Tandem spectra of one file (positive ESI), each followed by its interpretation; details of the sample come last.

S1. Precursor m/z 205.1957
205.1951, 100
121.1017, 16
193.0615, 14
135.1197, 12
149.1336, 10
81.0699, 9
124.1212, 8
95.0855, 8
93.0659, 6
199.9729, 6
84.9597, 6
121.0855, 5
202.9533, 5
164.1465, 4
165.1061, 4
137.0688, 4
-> The ion is C15H25+. RT 416 s.

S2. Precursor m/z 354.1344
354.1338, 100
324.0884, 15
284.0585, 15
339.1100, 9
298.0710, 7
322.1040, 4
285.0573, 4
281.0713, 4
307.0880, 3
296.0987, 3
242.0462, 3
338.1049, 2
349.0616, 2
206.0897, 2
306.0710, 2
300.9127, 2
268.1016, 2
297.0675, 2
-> The ion is C20H20NO5+. This scan alone may not settle the call. RT 395 s.

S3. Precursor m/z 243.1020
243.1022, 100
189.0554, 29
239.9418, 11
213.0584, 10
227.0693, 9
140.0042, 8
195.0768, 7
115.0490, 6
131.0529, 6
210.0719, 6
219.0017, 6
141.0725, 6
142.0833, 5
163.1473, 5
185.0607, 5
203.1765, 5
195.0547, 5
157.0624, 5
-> Best ion formula, uncertain: C15H15O3+. RT 386 s.

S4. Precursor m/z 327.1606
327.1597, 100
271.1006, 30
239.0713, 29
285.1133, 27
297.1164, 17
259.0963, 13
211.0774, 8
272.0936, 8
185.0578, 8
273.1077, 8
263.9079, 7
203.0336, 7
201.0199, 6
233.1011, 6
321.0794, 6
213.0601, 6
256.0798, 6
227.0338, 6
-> Best ion formula, uncertain: C20H23O4+. RT 384 s.

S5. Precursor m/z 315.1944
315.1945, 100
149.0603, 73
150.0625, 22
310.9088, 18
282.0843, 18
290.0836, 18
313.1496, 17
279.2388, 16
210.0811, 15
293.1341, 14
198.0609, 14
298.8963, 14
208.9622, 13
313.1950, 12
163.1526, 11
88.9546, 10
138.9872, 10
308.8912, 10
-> Best ion formula, uncertain: C18H28NaO3+. This ion alone may not settle the call. Some main peaks are unassigned, so the spectrum may be mixed. RT 388 s.

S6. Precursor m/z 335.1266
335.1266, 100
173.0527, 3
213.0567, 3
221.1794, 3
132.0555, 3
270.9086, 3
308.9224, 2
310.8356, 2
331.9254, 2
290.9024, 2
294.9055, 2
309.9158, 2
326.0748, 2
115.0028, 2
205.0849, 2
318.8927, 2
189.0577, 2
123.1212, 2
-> The ion is C19H20NaO4+. This ion alone may not settle the call. RT 406 s.

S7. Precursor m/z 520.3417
184.0735, 100 (C5H15NO4P+)
520.3409, 76 (precursor)
185.0781, 12
124.9997, 9 (C2H6O4P+)
507.4920, 6
503.3456, 6
337.2812, 4
355.4234, 4
420.1398, 3
229.0824, 3
90.1271, 3
498.4875, 3
485.0247, 3
491.9250, 3
126.0017, 3
266.9271, 2
365.8196, 2
368.8235, 2
-> Tentatively the lipid LPC 18:2 (C26H50NO7P, [M+H]+). (p = 0.58). RT 409 s.

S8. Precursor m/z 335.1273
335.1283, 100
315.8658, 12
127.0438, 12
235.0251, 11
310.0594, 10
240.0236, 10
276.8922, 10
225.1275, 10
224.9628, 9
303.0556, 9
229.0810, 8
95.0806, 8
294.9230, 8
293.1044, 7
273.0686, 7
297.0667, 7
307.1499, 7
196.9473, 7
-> Best ion formula, uncertain: C19H20NaO4+. This ion alone may not settle the call. RT 407 s.

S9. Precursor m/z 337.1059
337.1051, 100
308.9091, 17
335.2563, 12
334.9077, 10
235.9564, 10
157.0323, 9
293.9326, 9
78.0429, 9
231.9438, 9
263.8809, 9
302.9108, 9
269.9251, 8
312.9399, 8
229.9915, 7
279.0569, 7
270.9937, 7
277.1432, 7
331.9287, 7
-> Best ion formula, uncertain: C20H17O5+. This scan alone may not settle the call. RT 412 s.

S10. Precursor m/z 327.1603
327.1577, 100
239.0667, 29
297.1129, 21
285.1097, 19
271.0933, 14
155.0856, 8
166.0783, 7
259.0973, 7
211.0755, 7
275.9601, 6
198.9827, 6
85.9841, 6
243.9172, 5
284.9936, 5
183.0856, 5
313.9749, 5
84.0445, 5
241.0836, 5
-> Best ion formula, uncertain: C20H23O4+. RT 385 s.

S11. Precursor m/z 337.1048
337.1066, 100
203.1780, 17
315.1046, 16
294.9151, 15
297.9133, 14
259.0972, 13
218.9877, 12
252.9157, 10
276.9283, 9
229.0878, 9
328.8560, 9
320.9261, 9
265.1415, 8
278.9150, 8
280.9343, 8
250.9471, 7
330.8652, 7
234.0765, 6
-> Best ion formula, uncertain: C20H17O5+. This scan alone may not settle the call. RT 413 s.

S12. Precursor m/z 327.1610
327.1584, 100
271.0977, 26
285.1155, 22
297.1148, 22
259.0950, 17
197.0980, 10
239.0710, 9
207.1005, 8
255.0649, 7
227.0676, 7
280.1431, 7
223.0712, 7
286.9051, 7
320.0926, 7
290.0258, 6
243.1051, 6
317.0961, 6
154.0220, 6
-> Best ion formula, uncertain: C20H23O4+. This scan alone may not settle the call. RT 419 s.

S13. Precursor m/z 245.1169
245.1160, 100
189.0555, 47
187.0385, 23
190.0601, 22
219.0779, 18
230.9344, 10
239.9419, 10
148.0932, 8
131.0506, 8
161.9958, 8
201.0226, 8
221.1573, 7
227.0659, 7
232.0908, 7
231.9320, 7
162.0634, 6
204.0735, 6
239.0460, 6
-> Tentatively Osthole, COc1ccc2ccc(=O)oc2c1CC=C(C)C or a related isomer (C15H16O3, [M+H]+). RT 382 s.

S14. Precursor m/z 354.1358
354.1348, 100 (precursor)
284.0547, 25 (C15H10NO5+ (C5H10 lost))
324.0804, 12
298.0719, 11 (C16H12NO5+ (C4H8 lost))
296.0912, 10 (C17H14NO4+ (C3H6O lost))
339.1088, 8
325.0918, 7
322.1080, 6 (C19H16NO4+ (CH4O lost))
296.0561, 6 (C16H10NO5+ (C4H10 lost))
338.1013, 5 (C19H16NO5+ (CH4 lost))
297.0979, 5
352.1127, 4
287.0667, 4
227.1001, 4
335.8694, 3
349.0594, 3
223.0613, 3 (C11H11O5+ (C9H9N lost))
270.0800, 3
-> The ion is C20H20NO5+. This scan alone may not settle the call. (p = 0.92). RT 396 s.

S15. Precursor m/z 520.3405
520.3393, 100 (precursor)
184.0741, 76
104.1053, 15
185.0779, 8
258.1126, 8 (C15H16NO3+)
125.0009, 7 (C2H6O4P+)
86.0968, 5 (C5H12N+)
502.3237, 4
507.5070, 4
337.2831, 3 (C18H42O3P+ (C8H9NO4 lost))
498.5036, 3
428.8457, 3
259.0965, 3
426.1424, 2
503.3367, 2
295.9233, 2
413.4051, 2
456.9621, 2
-> Likely formula C26H50NO7P ([M+H]+, ion C26H51NO7P+). Class: Glycerophospholipids. This scan alone may not settle the call. (p = 0.87). RT 418 s.

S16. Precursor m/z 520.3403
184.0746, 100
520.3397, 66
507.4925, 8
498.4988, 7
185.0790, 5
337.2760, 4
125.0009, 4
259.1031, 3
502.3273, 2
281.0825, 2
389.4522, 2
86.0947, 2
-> Likely formula C26H50NO7P ([M+H]+, ion C26H51NO7P+). Class: Glycerophospholipids. (p = 0.78). RT 410 s.

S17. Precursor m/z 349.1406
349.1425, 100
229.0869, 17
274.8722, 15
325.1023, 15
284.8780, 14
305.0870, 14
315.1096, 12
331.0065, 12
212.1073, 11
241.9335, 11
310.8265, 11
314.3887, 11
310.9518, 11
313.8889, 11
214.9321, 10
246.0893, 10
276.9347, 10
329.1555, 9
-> Best ion formula, uncertain: C20H22NaO4+. This ion alone may not settle the call. Some main peaks are unassigned, so the spectrum may be mixed. RT 384 s.

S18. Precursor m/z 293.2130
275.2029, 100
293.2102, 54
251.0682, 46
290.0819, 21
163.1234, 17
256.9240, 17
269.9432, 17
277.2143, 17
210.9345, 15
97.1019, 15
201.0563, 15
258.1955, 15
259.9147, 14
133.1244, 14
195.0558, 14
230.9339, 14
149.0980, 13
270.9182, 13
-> The ion is C18H29O3+. This scan alone may not settle the call. Some main peaks are unassigned, so the spectrum may be mixed. RT 388 s.

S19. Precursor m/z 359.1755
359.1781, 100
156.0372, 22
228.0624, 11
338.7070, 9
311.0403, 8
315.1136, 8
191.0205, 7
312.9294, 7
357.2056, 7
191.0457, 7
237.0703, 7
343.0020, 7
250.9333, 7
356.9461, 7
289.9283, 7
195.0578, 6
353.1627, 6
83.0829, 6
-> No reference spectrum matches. No confident formula. RT 399 s.

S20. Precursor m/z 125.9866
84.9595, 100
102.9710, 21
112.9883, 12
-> Probably not a sample metabolite as such: calcium adduct ion, CaC3H4NO2+. This scan alone may not settle the call. (p = 0.86). RT 409 s.

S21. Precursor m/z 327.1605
327.1595, 100 (precursor)
271.0975, 64 (C16H15O4+ (C4H8 lost))
285.1182, 32
297.1142, 28 (C18H17O4+ (C2H6 lost))
211.0762, 21 (C14H11O2+ (C6H12O2 lost))
239.0714, 21 (C15H11O3+ (C5H12O lost))
325.1287, 19
243.0649, 15 (C14H11O4+ (C6H12 lost))
269.9140, 13
263.8998, 12
227.0721, 12 (C14H11O3+ (C6H12O lost))
325.1625, 10
271.0661, 10
291.0797, 9
308.9222, 9
199.0758, 9 (C13H11O2+ (C7H12O2 lost))
259.0860, 8
253.0868, 8 (C16H13O3+ (C4H10O lost))
-> Best ion formula, uncertain: C20H23O4+. (p = 0.87). RT 419 s.
Ranked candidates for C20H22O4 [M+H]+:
- Dentatin, C=CC(C)(C)c1c2c(c(OC)c3ccc(=O)oc13)C=CC(C)(C)O2, p=0.30
- Dehydrodieugenol, C=CCc1cc(OC)c(O)c(-c2cc(CC=C)cc(OC)c2O)c1, p=0.10
- Pulverochromenol, CC(C)=CCc1c2c(cc3c(=O)cc(CO)oc13)C=CC(C)(C)O2, p=0.06
- none of these, p=0.54

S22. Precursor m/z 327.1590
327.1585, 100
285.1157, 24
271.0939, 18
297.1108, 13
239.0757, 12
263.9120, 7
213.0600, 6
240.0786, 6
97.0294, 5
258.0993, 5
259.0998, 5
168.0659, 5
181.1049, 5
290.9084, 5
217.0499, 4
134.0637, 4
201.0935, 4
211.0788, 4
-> Likely formula C20H22O4 ([M+H]+, ion C20H23O4+). RT 417 s.

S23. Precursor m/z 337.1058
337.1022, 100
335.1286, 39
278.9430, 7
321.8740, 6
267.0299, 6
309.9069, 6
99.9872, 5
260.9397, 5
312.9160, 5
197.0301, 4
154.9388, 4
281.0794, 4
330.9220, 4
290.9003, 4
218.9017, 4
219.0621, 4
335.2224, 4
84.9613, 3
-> Best ion formula, uncertain: C18H18NaO5+. This scan alone may not settle the call. RT 404 s.

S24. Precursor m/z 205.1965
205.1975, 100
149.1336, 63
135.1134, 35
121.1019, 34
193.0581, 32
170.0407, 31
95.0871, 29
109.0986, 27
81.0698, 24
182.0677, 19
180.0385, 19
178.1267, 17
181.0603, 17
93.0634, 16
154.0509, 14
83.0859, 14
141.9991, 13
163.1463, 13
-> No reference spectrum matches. No confident formula. Losses from the precursor: C4H8 to 149.1336. By mass alone: 149.1336 C11H17+, 121.1019 C9H13+, 83.0859 C6H11+, 81.0698 C6H9+. RT 418 s.

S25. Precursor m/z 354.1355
354.1348, 100 (precursor)
324.0879, 11 (C18H14NO5+ (C2H6 lost))
284.0572, 7 (C15H10NO5+ (C5H10 lost))
298.0713, 6 (C16H12NO5+ (C4H8 lost))
339.1104, 5
338.1035, 4 (C19H16NO5+ (CH4 lost))
309.0706, 3
349.0622, 3
285.0482, 2
322.1056, 2 (C19H16NO4+ (CH4O lost))
325.0876, 2
299.0818, 2
242.0462, 2 (C13H8NO4+ (C7H12O lost))
282.0836, 2
127.1504, 2
297.0983, 2
172.0778, 2
296.0583, 2
-> The ion is C20H20NO5+. This scan alone may not settle the call. (p = 0.91). RT 394 s.

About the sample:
Organism: Citrus sinensis
MS platform: maXis 4G
Preparation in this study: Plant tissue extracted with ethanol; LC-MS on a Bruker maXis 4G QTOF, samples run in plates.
Material: Budwood
Strain: Hamlin
Hlb disease rating: 1
Genotype: rootstock: Swingle
Title: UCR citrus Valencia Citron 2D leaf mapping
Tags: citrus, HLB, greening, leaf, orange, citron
